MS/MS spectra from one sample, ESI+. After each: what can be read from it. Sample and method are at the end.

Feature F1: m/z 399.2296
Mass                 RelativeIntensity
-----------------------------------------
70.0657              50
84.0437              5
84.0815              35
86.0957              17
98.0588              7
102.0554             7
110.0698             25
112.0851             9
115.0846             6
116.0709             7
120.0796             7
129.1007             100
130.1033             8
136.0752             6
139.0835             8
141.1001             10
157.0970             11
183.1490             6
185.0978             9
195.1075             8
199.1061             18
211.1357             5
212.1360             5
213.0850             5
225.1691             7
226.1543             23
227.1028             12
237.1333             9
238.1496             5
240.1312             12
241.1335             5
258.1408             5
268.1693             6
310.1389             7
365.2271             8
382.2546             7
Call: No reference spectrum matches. No confident formula. Fragments with one fitting formula: 116.0709 C5H10NO2+, 115.0846 C5H11N2O+, 102.0554 C4H8NO2+, 86.0957 C5H12N+, 84.0815 C5H10N+, 84.0437 C4H6NO+, 70.0657 C4H8N+. Often a marker: 86.0957 (leucine or isoleucine immonium), 84.0815 (lysine or pipecolate immonium), 70.0657 (proline immonium); isomers are possible. RT 219 s.

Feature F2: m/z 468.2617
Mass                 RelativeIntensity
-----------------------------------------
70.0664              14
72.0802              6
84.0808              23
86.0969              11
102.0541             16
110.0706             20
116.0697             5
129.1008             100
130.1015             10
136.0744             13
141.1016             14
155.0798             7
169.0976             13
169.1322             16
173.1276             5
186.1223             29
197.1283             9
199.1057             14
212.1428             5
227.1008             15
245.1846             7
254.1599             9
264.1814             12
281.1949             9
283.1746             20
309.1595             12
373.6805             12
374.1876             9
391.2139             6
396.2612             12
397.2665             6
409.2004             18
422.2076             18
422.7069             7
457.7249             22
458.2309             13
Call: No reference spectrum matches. No confident formula. Fragments with one fitting formula: 116.0697 C5H10NO2+, 102.0541 C4H8NO2+, 86.0969 C5H12N+, 84.0808 C5H10N+, 72.0802 C4H10N+. Often a marker: 84.0808 (lysine or pipecolate immonium); isomers are possible. RT 221 s.

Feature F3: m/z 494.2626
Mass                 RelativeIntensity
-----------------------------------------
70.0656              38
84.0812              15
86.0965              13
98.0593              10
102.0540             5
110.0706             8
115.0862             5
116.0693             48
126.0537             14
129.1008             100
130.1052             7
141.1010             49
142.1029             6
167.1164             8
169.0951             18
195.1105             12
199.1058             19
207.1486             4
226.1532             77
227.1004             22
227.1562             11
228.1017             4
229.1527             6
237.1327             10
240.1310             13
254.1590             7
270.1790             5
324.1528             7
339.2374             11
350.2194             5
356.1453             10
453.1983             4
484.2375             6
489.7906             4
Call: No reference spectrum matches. No confident formula. Fragments with one fitting formula: 116.0693 C5H10NO2+, 115.0862 C5H11N2O+, 86.0965 C5H12N+, 84.0812 C5H10N+, 70.0656 C4H8N+. Often a marker: 84.0812 (lysine or pipecolate immonium), 70.0656 (proline immonium); isomers are possible. RT 221 s.

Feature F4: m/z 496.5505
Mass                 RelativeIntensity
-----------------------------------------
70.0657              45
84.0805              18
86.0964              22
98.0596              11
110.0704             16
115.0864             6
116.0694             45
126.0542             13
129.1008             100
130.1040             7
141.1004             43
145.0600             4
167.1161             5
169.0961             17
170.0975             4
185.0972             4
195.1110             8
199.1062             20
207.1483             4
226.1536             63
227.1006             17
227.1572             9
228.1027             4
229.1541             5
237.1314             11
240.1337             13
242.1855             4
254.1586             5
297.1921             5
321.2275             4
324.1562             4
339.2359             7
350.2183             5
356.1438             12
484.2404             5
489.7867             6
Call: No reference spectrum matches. No confident formula. Fragments with one fitting formula: 116.0694 C5H10NO2+, 115.0864 C5H11N2O+, 86.0964 C5H12N+, 84.0805 C5H10N+, 70.0657 C4H8N+. Often a marker: 86.0964 (leucine or isoleucine immonium), 84.0805 (lysine or pipecolate immonium), 70.0657 (proline immonium); isomers are possible. RT 222 s.

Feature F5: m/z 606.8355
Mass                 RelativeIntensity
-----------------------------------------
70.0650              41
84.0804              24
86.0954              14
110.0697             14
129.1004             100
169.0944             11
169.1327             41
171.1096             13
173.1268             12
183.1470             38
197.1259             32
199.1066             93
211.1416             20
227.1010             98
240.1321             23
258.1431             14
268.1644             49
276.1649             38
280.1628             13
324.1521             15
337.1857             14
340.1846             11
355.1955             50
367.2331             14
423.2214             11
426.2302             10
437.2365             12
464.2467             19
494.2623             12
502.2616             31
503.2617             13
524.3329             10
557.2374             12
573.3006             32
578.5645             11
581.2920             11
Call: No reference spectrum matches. No confident formula. Fragments with one fitting formula: 86.0954 C5H12N+, 84.0804 C5H10N+, 70.0650 C4H8N+. Often a marker: 84.0804 (lysine or pipecolate immonium), 70.0650 (proline immonium); isomers are possible. RT 222 s.

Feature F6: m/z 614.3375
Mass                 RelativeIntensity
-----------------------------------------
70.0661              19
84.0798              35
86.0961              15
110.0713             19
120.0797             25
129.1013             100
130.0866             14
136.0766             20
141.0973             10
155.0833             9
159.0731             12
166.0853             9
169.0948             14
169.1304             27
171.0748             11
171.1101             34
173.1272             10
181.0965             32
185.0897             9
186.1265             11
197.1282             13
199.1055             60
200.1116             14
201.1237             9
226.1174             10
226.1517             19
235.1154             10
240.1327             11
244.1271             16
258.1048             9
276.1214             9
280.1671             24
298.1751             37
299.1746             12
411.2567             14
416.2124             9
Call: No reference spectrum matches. No confident formula. Neutral losses: C8H13NO5 to 411.2567. Fragments with one fitting formula: 130.0866 C6H12NO2+, 86.0961 C5H12N+, 84.0798 C5H10N+. Often a marker: 84.0798 (lysine or pipecolate immonium); isomers are possible. RT 224 s.

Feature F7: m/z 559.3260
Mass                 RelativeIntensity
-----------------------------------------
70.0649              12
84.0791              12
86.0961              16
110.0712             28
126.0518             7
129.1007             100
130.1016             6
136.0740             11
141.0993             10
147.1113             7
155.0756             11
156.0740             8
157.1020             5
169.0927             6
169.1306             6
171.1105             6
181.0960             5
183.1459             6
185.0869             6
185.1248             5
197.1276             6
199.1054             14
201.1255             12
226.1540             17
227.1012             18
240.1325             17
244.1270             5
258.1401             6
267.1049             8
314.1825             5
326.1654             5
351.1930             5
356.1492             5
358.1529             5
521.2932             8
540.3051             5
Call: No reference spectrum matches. No confident formula. Fragments with one fitting formula: 147.1113 C6H15N2O2+, 86.0961 C5H12N+, 84.0791 C5H10N+, 70.0649 C4H8N+. Often a marker: 86.0961 (leucine or isoleucine immonium); isomers are possible. RT 225 s.

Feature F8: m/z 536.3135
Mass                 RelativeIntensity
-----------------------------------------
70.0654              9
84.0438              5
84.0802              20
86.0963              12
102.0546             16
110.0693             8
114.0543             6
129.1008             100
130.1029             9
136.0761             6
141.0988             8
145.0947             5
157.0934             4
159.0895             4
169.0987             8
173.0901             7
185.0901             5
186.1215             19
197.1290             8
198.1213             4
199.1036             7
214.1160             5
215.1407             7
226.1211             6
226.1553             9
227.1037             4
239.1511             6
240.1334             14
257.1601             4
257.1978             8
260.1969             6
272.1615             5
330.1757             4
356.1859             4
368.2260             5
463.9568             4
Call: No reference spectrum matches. No confident formula. Fragments with one fitting formula: 136.0761 C8H10NO+, 114.0543 C5H8NO2+, 102.0546 C4H8NO2+, 86.0963 C5H12N+, 84.0802 C5H10N+, 84.0438 C4H6NO+, 70.0654 C4H8N+. Often a marker: 84.0802 (lysine or pipecolate immonium); isomers are possible. RT 225 s.

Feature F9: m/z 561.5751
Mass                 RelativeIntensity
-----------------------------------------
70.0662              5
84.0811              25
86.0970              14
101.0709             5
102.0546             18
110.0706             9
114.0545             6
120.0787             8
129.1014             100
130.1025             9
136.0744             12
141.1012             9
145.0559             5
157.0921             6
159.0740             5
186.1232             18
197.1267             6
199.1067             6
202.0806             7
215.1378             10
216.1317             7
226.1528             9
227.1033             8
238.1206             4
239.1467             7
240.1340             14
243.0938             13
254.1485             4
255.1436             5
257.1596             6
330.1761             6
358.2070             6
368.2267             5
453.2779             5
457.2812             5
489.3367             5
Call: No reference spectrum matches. Tentative formulas, best first: C37H73N2O+, score 0.10. Fragments with one fitting formula: 114.0545 C5H8NO2+, 102.0546 C4H8NO2+, 86.0970 C5H12N+, 84.0811 C5H10N+. Often a marker: 84.0811 (lysine or pipecolate immonium); isomers are possible. RT 226 s.

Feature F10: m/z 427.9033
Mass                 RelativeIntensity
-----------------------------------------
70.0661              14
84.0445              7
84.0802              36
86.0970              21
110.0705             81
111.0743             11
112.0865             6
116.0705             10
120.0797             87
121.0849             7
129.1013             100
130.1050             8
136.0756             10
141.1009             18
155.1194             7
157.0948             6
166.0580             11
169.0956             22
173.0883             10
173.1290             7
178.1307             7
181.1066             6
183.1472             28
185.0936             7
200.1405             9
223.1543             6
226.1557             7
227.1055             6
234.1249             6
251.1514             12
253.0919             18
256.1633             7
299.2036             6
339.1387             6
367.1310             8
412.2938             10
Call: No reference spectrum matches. No confident formula. Fragments with one fitting formula: 116.0705 C5H10NO2+, 86.0970 C5H12N+, 84.0802 C5H10N+, 84.0445 C4H6NO+. Often a marker: 86.0970 (leucine or isoleucine immonium), 84.0802 (lysine or pipecolate immonium); isomers are possible. RT 227 s.

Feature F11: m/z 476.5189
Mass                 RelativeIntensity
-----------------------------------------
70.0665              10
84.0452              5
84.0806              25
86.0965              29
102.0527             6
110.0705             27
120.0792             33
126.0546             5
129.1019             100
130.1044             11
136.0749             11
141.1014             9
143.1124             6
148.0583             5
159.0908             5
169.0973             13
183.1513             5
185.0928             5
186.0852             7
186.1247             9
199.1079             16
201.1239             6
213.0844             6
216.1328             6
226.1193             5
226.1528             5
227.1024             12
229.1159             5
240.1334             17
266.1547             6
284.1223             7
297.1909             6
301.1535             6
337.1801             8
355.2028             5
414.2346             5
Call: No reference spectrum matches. No confident formula. Fragments with one fitting formula: 86.0965 C5H12N+, 84.0806 C5H10N+. Often a marker: 86.0965 (leucine or isoleucine immonium), 84.0806 (lysine or pipecolate immonium); isomers are possible. RT 227 s.

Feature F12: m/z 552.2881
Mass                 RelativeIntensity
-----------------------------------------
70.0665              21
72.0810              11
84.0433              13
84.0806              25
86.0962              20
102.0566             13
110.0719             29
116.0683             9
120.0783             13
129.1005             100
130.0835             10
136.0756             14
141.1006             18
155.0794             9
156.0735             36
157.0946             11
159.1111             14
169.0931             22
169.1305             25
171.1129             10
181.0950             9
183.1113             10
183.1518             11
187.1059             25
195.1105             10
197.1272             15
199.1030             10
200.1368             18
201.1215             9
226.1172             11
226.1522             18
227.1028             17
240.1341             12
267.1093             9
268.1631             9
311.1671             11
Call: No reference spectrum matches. No confident formula. Fragments with one fitting formula: 136.0756 C8H10NO+, 86.0962 C5H12N+, 84.0806 C5H10N+, 72.0810 C4H10N+. Often a marker: 86.0962 (leucine or isoleucine immonium), 84.0806 (lysine or pipecolate immonium); isomers are possible. RT 229 s.

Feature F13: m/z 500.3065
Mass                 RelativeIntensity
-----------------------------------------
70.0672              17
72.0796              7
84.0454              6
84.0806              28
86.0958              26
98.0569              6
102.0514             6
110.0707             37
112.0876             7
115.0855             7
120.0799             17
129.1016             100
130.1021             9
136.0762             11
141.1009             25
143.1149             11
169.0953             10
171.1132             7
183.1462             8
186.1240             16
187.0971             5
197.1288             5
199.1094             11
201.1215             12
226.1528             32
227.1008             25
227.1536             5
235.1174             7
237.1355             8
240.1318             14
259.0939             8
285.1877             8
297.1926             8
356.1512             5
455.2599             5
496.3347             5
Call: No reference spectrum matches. No confident formula. Fragments with one fitting formula: 136.0762 C8H10NO+, 120.0799 C8H10N+, 115.0855 C5H11N2O+, 86.0958 C5H12N+, 84.0806 C5H10N+, 72.0796 C4H10N+. Often a marker: 120.0799 (phenylalanine immonium), 86.0958 (leucine or isoleucine immonium), 84.0806 (lysine or pipecolate immonium); isomers are possible. RT 229 s.

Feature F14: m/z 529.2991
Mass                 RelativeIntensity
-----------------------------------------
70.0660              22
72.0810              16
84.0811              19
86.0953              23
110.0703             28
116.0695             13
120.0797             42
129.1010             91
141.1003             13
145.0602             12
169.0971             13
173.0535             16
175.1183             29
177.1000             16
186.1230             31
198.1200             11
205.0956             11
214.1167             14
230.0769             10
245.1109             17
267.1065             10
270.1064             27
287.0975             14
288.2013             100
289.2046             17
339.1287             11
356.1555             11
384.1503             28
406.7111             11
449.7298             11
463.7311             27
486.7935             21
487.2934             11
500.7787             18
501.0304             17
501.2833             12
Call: Best ion formula, uncertain: C26H42N4NaO6+. Another ion of the same compound would help confirm this. RT 230 s.
Peaks:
384.1503 C18H23N3NaO5+
356.1555 C17H23N3NaO4+
288.2013 C15H27N3NaO+
205.0956 C11H13N2O2+
198.1200 C7H17N3NaO2+
145.0602 C5H9N2O3+
120.0797 C8H10N+
116.0695 C5H10NO2+
110.0703 C5H8N3+
86.0953 C5H12N+
84.0811 C5H10N+
72.0810 C4H10N+
70.0660 C4H8N+

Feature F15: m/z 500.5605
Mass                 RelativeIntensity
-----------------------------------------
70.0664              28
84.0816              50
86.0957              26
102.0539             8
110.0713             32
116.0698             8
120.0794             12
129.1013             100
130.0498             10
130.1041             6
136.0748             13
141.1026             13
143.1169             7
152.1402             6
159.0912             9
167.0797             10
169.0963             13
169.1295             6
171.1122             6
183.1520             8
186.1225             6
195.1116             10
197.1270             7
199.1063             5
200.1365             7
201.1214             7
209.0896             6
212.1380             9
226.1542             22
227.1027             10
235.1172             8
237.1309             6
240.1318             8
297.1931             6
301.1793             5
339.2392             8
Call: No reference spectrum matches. No confident formula. Fragments with one fitting formula: 141.1026 C7H13N2O+, 130.0498 C5H8NO3+, 116.0698 C5H10NO2+, 102.0539 C4H8NO2+, 86.0957 C5H12N+, 84.0816 C5H10N+. Often a marker: 86.0957 (leucine or isoleucine immonium), 84.0816 (lysine or pipecolate immonium); isomers are possible. RT 231 s.

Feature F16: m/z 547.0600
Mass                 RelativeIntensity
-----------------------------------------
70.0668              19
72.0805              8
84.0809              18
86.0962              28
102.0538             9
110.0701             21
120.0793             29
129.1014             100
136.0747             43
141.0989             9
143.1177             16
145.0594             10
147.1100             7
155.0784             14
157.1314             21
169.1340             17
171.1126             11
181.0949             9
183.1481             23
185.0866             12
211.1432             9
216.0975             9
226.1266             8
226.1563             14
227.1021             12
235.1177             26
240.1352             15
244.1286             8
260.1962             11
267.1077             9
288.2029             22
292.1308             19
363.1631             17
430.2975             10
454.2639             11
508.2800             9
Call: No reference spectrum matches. No confident formula. Fragments with one fitting formula: 145.0594 C5H9N2O3+, 102.0538 C4H8NO2+, 86.0962 C5H12N+, 84.0809 C5H10N+, 72.0805 C4H10N+. Often a marker: 86.0962 (leucine or isoleucine immonium), 84.0809 (lysine or pipecolate immonium); isomers are possible. RT 233 s.

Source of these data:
Source given for the study: food metagenome
Instrument: maXis
Method: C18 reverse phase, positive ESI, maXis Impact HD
Extract: ethanol-water
Material: food
Study: GFOP - Food - Plate1-26;28
